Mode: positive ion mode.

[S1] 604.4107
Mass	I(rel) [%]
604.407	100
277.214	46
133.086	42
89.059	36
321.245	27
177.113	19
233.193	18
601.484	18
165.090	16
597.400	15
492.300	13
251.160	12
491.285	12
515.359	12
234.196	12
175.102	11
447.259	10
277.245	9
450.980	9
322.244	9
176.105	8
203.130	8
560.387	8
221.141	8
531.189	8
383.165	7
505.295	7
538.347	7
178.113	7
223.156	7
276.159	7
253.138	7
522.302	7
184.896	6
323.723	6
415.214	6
Best ion formula, uncertain: C32H59O10+. What was isolated is the M+1 isotope of that ion. Elutes at 12.4 min.

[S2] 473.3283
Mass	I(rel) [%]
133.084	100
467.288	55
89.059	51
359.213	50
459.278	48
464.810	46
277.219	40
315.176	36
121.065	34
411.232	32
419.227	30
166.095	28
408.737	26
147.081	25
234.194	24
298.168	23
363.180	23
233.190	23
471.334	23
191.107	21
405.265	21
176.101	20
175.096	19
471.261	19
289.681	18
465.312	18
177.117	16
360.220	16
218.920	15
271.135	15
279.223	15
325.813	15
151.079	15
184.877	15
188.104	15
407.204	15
Best ion formula, uncertain: C29H45O5+. This scan alone may not settle the call. Some main peaks are unassigned, so the spectrum may be mixed. Elutes at 12.5 min.

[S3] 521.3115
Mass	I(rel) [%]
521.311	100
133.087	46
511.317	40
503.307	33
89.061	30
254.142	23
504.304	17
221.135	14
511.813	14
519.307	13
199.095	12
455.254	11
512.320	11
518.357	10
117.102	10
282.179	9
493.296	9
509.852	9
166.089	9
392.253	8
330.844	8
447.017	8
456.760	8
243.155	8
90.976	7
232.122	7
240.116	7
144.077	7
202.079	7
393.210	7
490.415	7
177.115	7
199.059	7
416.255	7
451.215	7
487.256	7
Best ion formula, uncertain: C27H46NaO8+. The call may need more than this one scan. Elutes at 12.4 min.

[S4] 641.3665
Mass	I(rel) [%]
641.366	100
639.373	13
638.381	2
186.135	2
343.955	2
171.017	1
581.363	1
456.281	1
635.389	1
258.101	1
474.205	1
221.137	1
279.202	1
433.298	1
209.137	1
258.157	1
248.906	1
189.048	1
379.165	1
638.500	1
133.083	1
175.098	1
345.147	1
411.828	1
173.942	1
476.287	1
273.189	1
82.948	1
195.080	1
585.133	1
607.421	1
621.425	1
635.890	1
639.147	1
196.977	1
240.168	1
Composition C32H58KO10+; not identified further. This ion alone may not settle the call. Elutes at 12.4 min.

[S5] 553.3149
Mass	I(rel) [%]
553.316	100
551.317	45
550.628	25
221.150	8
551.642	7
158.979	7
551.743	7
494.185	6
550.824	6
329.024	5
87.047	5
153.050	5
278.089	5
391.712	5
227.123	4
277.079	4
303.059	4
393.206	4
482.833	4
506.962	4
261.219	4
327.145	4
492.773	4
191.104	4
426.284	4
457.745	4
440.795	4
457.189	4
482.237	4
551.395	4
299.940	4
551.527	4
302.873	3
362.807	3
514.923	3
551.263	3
Best ion formula, uncertain: C28H50KO8+. This ion alone may not settle the call. Elutes at 12.4 min.

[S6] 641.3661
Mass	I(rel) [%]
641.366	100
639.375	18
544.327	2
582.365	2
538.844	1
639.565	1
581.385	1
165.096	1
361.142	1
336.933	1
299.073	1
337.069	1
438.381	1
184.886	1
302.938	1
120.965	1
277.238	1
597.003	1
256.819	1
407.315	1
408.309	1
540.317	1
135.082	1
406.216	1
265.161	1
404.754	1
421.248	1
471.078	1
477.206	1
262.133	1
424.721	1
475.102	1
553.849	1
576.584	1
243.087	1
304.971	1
Composition C32H58KO10+; not identified further. This ion alone may not settle the call. Elutes at 12.5 min.

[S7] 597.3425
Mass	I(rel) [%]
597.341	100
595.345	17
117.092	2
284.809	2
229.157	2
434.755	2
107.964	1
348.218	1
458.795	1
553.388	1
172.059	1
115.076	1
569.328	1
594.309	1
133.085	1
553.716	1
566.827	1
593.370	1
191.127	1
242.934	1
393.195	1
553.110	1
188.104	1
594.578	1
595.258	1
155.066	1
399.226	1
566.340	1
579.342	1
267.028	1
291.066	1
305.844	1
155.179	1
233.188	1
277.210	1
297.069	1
Composition C30H54KO9+; not identified further. This ion alone may not settle the call. Elutes at 12.4 min.

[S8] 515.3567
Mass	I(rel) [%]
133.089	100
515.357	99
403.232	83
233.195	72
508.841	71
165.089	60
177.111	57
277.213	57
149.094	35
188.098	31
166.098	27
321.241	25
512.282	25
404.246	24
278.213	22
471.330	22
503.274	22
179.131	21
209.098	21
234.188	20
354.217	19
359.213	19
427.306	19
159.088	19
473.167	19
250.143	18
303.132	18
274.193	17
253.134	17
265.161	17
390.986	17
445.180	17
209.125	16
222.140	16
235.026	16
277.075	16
Best ion formula, uncertain: C28H51O8+. This scan alone may not settle the call. Some main peaks are unassigned, so the spectrum may be mixed. Elutes at 12.4 min.

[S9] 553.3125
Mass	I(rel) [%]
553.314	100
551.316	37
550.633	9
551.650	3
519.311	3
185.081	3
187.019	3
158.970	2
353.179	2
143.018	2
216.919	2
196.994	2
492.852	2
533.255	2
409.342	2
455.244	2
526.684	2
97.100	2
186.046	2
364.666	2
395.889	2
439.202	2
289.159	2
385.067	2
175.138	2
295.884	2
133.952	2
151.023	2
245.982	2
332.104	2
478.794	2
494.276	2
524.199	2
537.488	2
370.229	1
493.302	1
Composition C28H50KO8+; not identified further. This ion alone may not settle the call. Elutes at 12.5 min.

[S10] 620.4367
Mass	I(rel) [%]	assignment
620.436	100	C32H62NO10+ precursor
603.409	24	C32H59O10+ loss of NH3
233.190	15
277.215	14	C18H29O2+
604.414	10
133.085	10
89.059	9	C4H9O2+
165.090	5
121.065	5	C8H9O+
177.110	4
278.219	4
234.194	3
491.286	3	C24H43O10+
147.081	3	C10H11O+
209.118	2	C12H17O3+
605.417	2
134.089	2
321.242	2	C20H33O3+
149.096	1	C10H13O+
492.288	1
122.068	1
87.044	1	C4H7O2+
259.202	1	C18H27O+
221.134	1
150.068	1
191.107	1
253.145	1
119.050	1
553.299	1
175.095	1
559.391	1
166.093	1
211.133	1
135.080	1
283.177	1
90.064	1
[M+NH4]+ of C32H58O10; best candidate, uncertain: Igepal CA, CC(C)(C)CC(C)(C)c1ccc(OCCOCCOCCOCCOCCOCCOCCOCCOCCO)cc1. Class: Benzene and substituted derivatives. Estimated probability 0.59. Elutes at 12.5 min.
Chance of each structure for C32H58O10 [M+NH4]+: Igepal CA, CC(C)(C)CC(C)(C)c1ccc(OCCOCCOCCOCCOCCOCCOCCOCCOCCO)cc1 (0.59) | CCCCCCCCc1ccc(OCCOCCOCCOCCOCCOCCOCCOCCOCCO)cc1 (0.13) | not listed (0.28)

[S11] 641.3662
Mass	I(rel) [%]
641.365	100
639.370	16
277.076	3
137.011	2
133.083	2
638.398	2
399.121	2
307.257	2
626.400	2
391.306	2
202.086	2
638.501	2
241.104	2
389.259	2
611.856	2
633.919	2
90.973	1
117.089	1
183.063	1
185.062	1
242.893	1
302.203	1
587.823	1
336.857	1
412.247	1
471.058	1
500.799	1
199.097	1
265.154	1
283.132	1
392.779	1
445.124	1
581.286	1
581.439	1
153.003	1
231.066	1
Composition C32H58KO10+; not identified further. This ion alone may not settle the call. Elutes at 12.5 min.

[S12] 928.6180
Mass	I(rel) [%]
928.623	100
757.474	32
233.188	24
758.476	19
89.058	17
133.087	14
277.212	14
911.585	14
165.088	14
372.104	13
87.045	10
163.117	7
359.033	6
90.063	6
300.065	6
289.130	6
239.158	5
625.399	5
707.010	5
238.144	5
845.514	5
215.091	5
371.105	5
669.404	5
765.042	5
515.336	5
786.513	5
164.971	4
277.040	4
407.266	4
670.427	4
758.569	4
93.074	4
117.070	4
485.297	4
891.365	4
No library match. No formula scored well. Mass differences fit NH3 to 911.585. Fragments with one fitting formula: 117.070 C9H9+, 89.058 C4H9O2+, 87.045 C4H7O2+. Often a marker: 89.058 (polyethylene glycol unit); isomers are possible. Elutes at 12.4 min.

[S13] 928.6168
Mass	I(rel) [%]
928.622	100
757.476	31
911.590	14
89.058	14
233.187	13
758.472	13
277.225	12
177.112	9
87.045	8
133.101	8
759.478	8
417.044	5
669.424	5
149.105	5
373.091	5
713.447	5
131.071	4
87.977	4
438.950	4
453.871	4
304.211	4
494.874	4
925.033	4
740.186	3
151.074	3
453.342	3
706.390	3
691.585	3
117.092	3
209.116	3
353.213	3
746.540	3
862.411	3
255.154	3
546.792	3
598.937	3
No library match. No formula scored well. Mass differences fit NH3 to 911.590. Elutes at 12.5 min.

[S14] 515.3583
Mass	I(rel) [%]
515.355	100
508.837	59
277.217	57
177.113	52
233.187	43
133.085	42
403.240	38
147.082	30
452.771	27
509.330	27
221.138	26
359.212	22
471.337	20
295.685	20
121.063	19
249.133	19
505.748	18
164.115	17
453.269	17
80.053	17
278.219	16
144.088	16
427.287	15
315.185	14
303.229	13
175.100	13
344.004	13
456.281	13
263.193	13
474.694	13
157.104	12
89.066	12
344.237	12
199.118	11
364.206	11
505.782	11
Best ion formula, uncertain: C28H51O8+. Some main peaks are unassigned, so the spectrum may be mixed. Elutes at 12.4 min.

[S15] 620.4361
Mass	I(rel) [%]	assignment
620.436	100	C32H62NO10+ precursor
603.410	26	C32H59O10+ loss of NH3
233.190	11
277.216	11	C18H29O2+
604.414	9
89.060	8	C4H9O2+
133.086	8
177.112	5
121.064	4	C8H9O+
165.091	3
278.220	3
491.283	2	C24H43O10+
147.082	2
605.416	2
321.240	2	C20H33O3+
234.193	2
221.139	2	C10H21O5+
87.045	2	C4H7O2+
259.205	1	C18H27O+
209.119	1
149.096	1
492.287	1
191.108	1
131.072	1
150.069	1
135.083	1
163.110	1
167.107	1
134.090	1
375.197	1
149.133	1
166.095	1
[M+NH4]+ of C32H58O10; best candidate, uncertain: Igepal CA, CC(C)(C)CC(C)(C)c1ccc(OCCOCCOCCOCCOCCOCCOCCOCCOCCO)cc1. Class: Benzene and substituted derivatives. Estimated probability 0.60. Elutes at 12.5 min.
Chance of each structure for C32H58O10 [M+NH4]+: Igepal CA, CC(C)(C)CC(C)(C)c1ccc(OCCOCCOCCOCCOCCOCCOCCOCCOCCO)cc1 (0.60) | CCCCCCCCc1ccc(OCCOCCOCCOCCOCCOCCOCCOCCOCCO)cc1 (0.13) | not listed (0.27)

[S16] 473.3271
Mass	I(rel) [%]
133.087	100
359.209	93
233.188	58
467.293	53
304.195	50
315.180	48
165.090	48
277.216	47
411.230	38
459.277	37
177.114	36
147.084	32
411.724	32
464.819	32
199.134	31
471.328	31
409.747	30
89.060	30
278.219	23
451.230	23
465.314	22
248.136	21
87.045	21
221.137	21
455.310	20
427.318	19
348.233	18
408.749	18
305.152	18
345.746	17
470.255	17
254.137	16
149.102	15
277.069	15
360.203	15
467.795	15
Best ion formula, uncertain: C26H47O7+. What was isolated is the M+2 isotope of that ion. Elutes at 12.5 min.

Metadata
Mass spectrometer: maXis 4G
Run type: blank
Data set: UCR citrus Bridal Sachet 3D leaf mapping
